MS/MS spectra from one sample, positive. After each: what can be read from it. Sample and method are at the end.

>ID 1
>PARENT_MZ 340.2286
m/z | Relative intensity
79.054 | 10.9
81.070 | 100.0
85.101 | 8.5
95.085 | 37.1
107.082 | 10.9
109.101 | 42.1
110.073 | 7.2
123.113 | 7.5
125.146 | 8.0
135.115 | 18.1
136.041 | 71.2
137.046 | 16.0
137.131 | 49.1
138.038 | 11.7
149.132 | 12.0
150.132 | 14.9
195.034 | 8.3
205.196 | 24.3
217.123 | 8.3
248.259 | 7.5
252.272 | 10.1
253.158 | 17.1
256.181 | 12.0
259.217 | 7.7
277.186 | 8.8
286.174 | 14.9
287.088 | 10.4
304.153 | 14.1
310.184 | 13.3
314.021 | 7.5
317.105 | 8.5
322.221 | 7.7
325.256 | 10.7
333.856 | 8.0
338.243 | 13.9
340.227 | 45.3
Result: Best ion formula, uncertain: C19H34NO2S+. Class: Prenol lipids. (p = 0.85). It comes off at 6.5 min.
Fragment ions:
  79.054 = C6H7+
  81.070 = C6H9+
  85.101 = C6H13+
  95.085 = C7H11+
  109.101 = C8H13+
  135.115 = C10H15+
  136.041 = C4H10NO2S+
  137.131 = C10H17+
  149.132 = C11H17+
  217.123 = C11H21O2S+
  253.158 = C15H25OS+ loss of C4H9NO
  310.184 = C17H28NO2S+ loss of C2H6
  340.227 = C19H34NO2S+ (precursor)
Structure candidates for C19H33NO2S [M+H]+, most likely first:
  S-[(2E,6E)-farnesyl]-cysteine methyl ester, COC(=O)C(N)CSCC=C(C)CCC=C(C)CCC=C(C)C: 38%
  CC(C)=CCCC(C)=CCCC(C)=CCSCCC(N)C(=O)O: 7%
  CC(C)=CCCC(C)=CCC(C)C(C)=CCSCCC(=O)NO: 6%
  COC(=O)C(CS)NCC=C(C)CCC=C(C)CCC=C(C)C: 4%
  other: 45%

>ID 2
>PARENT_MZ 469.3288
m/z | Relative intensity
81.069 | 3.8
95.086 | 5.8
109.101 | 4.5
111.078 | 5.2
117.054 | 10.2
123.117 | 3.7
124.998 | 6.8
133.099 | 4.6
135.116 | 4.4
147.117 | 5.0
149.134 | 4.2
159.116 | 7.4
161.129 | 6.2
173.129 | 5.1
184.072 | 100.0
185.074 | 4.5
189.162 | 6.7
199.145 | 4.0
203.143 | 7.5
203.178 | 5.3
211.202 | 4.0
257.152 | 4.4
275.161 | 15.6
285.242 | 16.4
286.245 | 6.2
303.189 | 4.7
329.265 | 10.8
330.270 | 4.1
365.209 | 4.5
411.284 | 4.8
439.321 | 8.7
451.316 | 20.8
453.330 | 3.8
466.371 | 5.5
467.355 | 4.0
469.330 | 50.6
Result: Ranked ion formulas (unconfirmed): C30H45O4+ (score 0.86, explains 89%). If C30H45O4+: peaks explained: 451.316 C30H43O3+, 439.321 C29H43O3+, 411.284 C27H39O3+, 329.265 C19H37O4+, 285.242 C17H33O3+, 275.161 C17H23O3+, 257.152 C17H21O2+, 203.178 C15H23+, 203.143 C14H19O+, 189.162 C14H21+, 161.129 C12H17+, 159.116 C12H15+, 147.117 C11H15+, 135.116 C10H15+, 133.099 C10H13+, 117.054 C5H9O3+, 111.078 C7H11O+, 109.101 C8H13+, 95.086 C7H11+. Losses from the precursor: H2O to 451.316. It comes off at 6.6 min.

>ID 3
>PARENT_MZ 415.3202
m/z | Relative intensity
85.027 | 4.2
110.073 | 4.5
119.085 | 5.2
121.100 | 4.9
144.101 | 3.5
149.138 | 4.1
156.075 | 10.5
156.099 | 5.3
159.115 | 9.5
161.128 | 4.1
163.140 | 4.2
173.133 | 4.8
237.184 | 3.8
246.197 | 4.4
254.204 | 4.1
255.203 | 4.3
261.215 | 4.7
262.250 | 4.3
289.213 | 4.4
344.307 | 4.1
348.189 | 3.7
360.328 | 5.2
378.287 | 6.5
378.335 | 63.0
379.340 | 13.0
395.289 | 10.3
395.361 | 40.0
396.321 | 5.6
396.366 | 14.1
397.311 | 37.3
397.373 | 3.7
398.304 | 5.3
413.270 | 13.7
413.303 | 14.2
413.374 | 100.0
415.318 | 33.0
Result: Best ion formula, uncertain: C27H43O3+. This scan alone may not settle the call. Much of the strong signal is not assigned to this ion. It comes off at 6.3 min.

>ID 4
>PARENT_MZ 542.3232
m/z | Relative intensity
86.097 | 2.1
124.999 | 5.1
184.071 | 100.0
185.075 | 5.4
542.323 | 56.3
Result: Probably LPC 20:5, C28H48NO7P, as [M+H]+. (p = 0.84). It comes off at 6.7 min.
Fragment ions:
  124.999 = C2H6O4P+
  184.071 = C5H15NO4P+
  542.323 = C28H49NO7P+ (precursor)

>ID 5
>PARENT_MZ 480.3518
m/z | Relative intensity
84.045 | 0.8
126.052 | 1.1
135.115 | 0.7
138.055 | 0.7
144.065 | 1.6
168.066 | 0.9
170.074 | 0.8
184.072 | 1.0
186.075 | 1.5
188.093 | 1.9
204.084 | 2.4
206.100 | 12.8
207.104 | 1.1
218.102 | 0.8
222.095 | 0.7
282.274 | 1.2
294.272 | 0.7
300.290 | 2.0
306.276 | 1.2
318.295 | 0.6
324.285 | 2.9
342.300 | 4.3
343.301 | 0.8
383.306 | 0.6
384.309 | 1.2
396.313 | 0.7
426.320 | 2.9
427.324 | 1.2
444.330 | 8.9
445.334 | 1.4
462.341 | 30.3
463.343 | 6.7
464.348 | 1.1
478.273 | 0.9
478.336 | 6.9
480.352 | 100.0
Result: Best ion formula, uncertain: C24H50NO8+. (p = 0.73). It comes off at 6.3 min.
Fragment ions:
  144.065 = C6H10NO3+
  186.075 = C8H12NO4+
  204.084 = C8H14NO5+
  206.100 = C8H16NO5+
  282.274 = C18H36NO+
  300.290 = C18H38NO2+
  342.300 = C20H40NO3+
  426.320 = C24H44NO5+ loss of 3 H2O
  444.330 = C24H46NO6+ loss of 2 H2O
  462.341 = C24H48NO7+ loss of H2O
  480.352 = C24H50NO8+ (precursor)
Structure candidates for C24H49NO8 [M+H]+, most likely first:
  CCCCCCCCCCCCCCC(O)C(O)C(N)C(O)C1OC(CO)C(O)C(O)C1O: 16%
  CCCCCCCCCCCCCCCC(O)C(N)C(O)C1(O)OC(CO)C(O)C(O)C1O: 5%
  CCCCCCCCCCCCCCC(O)C(O)C(N)COC(O)C(O)=C(O)C(O)CCO: 5%
  other: 74%

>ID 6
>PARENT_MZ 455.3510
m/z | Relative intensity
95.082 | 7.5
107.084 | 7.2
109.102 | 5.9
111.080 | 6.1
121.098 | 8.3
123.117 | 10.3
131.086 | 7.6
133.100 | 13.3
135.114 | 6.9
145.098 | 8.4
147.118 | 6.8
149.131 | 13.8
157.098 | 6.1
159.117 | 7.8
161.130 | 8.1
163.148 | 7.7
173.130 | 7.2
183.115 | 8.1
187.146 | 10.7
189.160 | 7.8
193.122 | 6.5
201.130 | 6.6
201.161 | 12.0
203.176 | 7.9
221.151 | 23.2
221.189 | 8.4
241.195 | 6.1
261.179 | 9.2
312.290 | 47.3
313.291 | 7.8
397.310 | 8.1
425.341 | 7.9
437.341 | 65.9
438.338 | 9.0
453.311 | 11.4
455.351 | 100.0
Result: Likely formula C30H46O3 ([M+H]+, ion C30H47O3+). Class: Prenol lipids. (p = 0.76). It comes off at 6.6 min.
Fragment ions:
  107.084 = C8H11+
  111.080 = C7H11O+
  123.117 = C9H15+
  131.086 = C10H11+
  133.100 = C10H13+
  149.131 = C11H17+
  159.117 = C12H15+
  161.130 = C12H17+
  163.148 = C12H19+
  173.130 = C13H17+
  183.115 = C14H15+
  187.146 = C14H19+
  189.160 = C14H21+
  193.122 = C12H17O2+
  201.161 = C15H21+
  203.176 = C15H23+
  221.151 = C14H21O2+
  221.189 = C15H25O+
  241.195 = C18H25+
  397.310 = C27H41O2+ loss of C3H6O
  425.341 = C29H45O2+ loss of CH2O
  437.341 = C30H45O2+ loss of H2O
  455.351 = C30H47O3+ (precursor)

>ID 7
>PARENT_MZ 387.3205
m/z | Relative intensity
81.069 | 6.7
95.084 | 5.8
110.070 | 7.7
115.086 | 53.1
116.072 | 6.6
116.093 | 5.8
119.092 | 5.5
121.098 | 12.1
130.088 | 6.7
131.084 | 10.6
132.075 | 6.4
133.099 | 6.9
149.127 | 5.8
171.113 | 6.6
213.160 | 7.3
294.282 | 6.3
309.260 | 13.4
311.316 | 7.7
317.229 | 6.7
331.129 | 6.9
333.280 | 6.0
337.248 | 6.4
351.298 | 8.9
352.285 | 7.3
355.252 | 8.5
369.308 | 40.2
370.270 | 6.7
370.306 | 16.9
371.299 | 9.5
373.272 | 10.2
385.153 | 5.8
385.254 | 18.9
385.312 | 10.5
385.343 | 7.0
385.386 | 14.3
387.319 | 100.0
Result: Best ion formula, uncertain: C21H43N2O4+. (p = 0.80). It comes off at 6.3 min.
Fragment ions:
  81.069 = C6H9+
  95.084 = C7H11+
  115.086 = C5H11N2O+
  131.084 = C10H11+
  133.099 = C10H13+
  149.127 = C6H17N2O2+
  171.113 = C8H15N2O2+
  213.160 = C11H21N2O2+
  351.298 = C21H39N2O2+ loss of 2 H2O
  352.285 = C21H38NO3+ loss of H2O + NH3
  369.308 = C21H41N2O3+ loss of H2O
  387.319 = C21H43N2O4+ (precursor)

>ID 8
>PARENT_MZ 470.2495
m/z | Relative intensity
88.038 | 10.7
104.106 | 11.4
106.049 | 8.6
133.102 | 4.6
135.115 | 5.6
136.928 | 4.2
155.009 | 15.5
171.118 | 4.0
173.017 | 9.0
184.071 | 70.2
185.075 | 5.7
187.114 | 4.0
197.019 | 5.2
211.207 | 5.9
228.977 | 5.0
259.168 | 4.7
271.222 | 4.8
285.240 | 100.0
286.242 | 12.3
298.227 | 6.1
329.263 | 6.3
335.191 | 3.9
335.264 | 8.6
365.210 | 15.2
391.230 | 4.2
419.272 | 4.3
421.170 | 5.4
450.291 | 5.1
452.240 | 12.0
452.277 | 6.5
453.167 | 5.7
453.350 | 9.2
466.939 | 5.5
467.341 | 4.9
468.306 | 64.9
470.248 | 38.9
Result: Probably LPS 14:0, C20H40NO9P, as [M+H]+. (p = 0.73). It comes off at 6.6 min.
Fragment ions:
  88.038 = C3H6NO2+
  104.106 = C5H14NO+
  106.049 = C3H8NO3+
  135.115 = C10H15+
  155.009 = C3H8O5P+
  184.071 = C5H15NO4P+
  197.019 = C5H10O6P+
  259.168 = C17H23O2+
  271.222 = C16H31O3+
  285.240 = C17H33O3+
  329.263 = C19H37O4+
  365.210 = C17H34O6P+
  452.240 = C20H39NO8P+ loss of H2O
  470.248 = C20H41NO9P+ (precursor)

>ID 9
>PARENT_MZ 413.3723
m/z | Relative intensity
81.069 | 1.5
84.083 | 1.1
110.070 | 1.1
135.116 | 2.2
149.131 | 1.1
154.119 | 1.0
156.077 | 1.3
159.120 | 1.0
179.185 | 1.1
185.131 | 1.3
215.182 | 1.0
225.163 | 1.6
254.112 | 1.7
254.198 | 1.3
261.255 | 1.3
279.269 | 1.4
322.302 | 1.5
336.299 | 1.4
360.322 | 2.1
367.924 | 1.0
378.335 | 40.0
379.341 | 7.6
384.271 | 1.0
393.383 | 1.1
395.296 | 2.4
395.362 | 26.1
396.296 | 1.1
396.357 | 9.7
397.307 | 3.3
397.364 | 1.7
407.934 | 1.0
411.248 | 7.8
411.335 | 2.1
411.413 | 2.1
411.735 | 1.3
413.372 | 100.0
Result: Best ion formula, uncertain: C29H49O+. This spectrum alone may not be enough to confirm it. It comes off at 6.4 min.

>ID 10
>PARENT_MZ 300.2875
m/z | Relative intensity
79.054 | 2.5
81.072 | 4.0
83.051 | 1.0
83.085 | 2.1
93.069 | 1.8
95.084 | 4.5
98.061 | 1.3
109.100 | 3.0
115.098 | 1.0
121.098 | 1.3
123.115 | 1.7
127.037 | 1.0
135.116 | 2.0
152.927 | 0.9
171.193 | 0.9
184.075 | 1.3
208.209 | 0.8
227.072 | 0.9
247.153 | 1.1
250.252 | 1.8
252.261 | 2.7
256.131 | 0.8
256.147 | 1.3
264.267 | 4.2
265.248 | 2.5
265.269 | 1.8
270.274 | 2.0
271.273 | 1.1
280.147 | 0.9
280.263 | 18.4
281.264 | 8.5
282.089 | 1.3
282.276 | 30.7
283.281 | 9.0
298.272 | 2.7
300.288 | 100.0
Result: Tentatively the lipid SPB 18:1;O2 (C18H37NO2, [M+H]+). It comes off at 6.5 min.

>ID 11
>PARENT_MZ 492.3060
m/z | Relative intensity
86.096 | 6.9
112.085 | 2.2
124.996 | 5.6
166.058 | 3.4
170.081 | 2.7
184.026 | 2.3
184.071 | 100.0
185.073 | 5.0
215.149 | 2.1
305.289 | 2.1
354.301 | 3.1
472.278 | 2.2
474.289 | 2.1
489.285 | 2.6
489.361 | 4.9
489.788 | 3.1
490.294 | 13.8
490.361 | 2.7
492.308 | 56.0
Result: Likely formula C24H46NO7P ([M+H]+, ion C24H47NO7P+). Class: Glycerophospholipids. (p = 0.81). It comes off at 6.4 min.
Fragment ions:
  86.096 = C5H12N+
  184.071 = C5H15NO4P+
  492.308 = C24H47NO7P+ (precursor)

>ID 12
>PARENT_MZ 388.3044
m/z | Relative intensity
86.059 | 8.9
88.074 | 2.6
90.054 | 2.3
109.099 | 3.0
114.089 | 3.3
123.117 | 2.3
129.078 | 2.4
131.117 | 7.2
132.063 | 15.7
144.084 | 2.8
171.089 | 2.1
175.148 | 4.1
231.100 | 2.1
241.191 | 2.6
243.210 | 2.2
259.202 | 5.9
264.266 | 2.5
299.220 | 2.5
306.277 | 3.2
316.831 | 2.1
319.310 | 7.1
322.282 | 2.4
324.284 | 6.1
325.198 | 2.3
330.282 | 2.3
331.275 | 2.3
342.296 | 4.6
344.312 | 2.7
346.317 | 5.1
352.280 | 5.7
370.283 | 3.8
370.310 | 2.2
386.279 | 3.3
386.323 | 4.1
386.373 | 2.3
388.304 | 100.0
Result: Best ion formula, uncertain: C21H42NO5+. Another ion of the same compound would help confirm this. (p = 0.56). It comes off at 6.6 min.
Fragment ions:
  86.059 = C4H8NO+
  88.074 = C4H10NO+
  90.054 = C3H8NO2+
  109.099 = C8H13+
  123.117 = C9H15+
  132.063 = C5H10NO3+
  175.148 = C13H19+
  241.191 = C18H25+
  243.210 = C18H27+
  259.202 = C18H27O+
  264.266 = C18H34N+
  299.220 = C17H31O4+ loss of C4H11NO
  306.277 = C20H36NO+ loss of CH6O4
  324.284 = C20H38NO2+ loss of CH2O2 + H2O
  342.296 = C20H40NO3+ loss of CH2O2
  344.312 = C20H42NO3+ loss of CO2
  352.280 = C21H38NO3+ loss of 2 H2O
  388.304 = C21H42NO5+ (precursor)

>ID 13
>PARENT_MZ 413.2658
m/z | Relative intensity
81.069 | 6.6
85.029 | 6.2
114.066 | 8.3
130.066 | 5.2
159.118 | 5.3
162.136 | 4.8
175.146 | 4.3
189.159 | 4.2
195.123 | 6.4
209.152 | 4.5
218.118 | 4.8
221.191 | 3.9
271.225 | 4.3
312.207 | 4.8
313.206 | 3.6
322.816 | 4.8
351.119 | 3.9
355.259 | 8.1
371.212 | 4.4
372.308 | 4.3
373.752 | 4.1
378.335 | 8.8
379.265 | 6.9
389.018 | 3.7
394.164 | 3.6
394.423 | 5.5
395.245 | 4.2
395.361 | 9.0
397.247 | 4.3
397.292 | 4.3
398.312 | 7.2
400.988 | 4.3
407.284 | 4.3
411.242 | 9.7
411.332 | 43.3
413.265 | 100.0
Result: Best ion formula, uncertain: C24H38NaO4+. This scan alone may not settle the call. It comes off at 6.3 min.

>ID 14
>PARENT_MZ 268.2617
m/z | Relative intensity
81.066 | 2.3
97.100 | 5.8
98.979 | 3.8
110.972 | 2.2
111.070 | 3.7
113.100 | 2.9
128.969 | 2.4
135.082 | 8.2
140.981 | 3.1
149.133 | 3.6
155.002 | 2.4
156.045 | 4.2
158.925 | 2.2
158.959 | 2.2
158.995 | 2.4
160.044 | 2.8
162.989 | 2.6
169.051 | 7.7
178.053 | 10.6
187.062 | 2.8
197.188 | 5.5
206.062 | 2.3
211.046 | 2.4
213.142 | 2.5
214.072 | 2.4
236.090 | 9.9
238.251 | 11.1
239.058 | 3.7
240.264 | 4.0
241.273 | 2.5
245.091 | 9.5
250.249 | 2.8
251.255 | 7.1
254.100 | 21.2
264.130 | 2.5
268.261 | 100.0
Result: Best ion formula, uncertain: C17H34NO+. This scan alone may not settle the call. It comes off at 6.5 min.

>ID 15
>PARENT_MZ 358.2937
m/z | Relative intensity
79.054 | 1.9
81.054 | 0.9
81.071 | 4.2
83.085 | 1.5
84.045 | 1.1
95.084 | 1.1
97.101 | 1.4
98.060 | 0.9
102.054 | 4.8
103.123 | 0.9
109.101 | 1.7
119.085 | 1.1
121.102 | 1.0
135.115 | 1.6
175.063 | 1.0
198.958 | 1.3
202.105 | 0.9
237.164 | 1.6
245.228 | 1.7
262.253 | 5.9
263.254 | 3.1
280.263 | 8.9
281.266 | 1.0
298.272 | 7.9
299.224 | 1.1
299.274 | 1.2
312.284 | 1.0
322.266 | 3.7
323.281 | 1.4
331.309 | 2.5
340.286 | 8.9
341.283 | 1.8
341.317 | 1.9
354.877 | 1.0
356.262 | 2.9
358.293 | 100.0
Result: Best ion formula, uncertain: C20H40NO4+. (p = 0.83). It comes off at 6.5 min.
Fragment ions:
  79.054 = C6H7+
  83.085 = C6H11+
  84.045 = C4H6NO+
  95.084 = C7H11+
  97.101 = C7H13+
  98.060 = C5H8NO+
  102.054 = C4H8NO2+
  109.101 = C8H13+
  119.085 = C9H11+
  121.102 = C9H13+
  135.115 = C10H15+
  202.105 = C9H16NO4+
  262.253 = C18H32N+ loss of C2H8O4
  280.263 = C18H34NO+ loss of C2H6O3
  298.272 = C18H36NO2+ loss of C2H4O2
  358.293 = C20H40NO4+ (precursor)

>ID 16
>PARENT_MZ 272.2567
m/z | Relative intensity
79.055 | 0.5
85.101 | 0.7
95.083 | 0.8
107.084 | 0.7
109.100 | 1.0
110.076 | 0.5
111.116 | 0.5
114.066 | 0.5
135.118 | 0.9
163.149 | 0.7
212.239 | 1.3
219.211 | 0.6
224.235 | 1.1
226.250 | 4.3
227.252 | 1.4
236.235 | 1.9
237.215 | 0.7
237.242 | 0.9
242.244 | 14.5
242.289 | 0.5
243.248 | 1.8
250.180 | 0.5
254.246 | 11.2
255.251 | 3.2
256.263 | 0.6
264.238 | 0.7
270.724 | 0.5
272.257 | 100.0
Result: Tentatively 3-dehydrohexadecasphinganine, CCCCCCCCCCCCCC(=O)C(N)CO or a related isomer (C16H33NO2, [M+H]+). (p = 0.53). It comes off at 6.4 min.
Fragment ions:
  85.101 = C6H13+
  95.083 = C7H11+
  107.084 = C8H11+
  109.100 = C8H13+
  224.235 = C15H30N+ loss of CH4O2
  226.250 = C15H32N+ loss of CH2O2
  236.235 = C16H30N+ loss of 2 H2O
  242.244 = C15H32NO+ loss of CH2O
  254.246 = C16H32NO+ loss of H2O
  272.257 = C16H34NO2+ (precursor)
Structure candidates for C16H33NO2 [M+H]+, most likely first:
  3-dehydrohexadecasphinganine, CCCCCCCCCCCCCC(=O)C(N)CO: 53%
  other: 47%

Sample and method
Species: Mus musculus
Instrument: maXis
Preparation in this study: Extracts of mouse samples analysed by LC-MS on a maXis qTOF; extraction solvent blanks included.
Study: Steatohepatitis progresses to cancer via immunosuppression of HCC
Tags: HCC, NAFLD, NASH
MassIVE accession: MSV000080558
